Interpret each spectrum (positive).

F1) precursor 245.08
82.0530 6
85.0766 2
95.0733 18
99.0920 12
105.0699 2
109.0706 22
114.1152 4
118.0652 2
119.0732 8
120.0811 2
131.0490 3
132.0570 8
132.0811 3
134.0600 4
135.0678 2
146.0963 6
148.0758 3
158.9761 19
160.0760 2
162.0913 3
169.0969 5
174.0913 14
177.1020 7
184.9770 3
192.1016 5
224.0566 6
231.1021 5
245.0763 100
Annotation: Fragments with one fitting formula: 105.0699 C8H9+, 99.0920 C5H11N2+, 85.0766 C4H9N2+. No formula scored well. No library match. Retention time: 270 s.

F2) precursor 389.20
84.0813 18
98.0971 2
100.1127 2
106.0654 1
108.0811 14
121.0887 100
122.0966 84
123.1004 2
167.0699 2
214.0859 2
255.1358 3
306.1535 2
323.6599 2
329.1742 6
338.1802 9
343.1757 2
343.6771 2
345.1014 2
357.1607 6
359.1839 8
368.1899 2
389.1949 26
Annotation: Fragments with one fitting formula: 122.0966 C8H12N+, 108.0811 C7H10N+, 84.0813 C5H10N+. Often a marker: 84.0813 (lysine or pipecolate immonium); isomers are possible. No formula scored well. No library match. Retention time: 270 s.

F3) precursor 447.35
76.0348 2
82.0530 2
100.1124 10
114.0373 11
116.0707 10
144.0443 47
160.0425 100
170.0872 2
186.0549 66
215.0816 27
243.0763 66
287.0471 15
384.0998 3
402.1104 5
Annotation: Fragments with one fitting formula: 116.0707 C5H10NO2+, 100.1124 C6H14N+. No formula scored well. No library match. Retention time: 270 s.

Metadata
Acquired on: Q Exactive
Preparation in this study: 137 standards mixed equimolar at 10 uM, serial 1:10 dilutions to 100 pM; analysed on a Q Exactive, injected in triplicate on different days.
Run type: standard
Method: Q Exactive
Material: mixture of 137 standard compounds
Dose: 10 uM
Study: 137 Standarts QE No Background
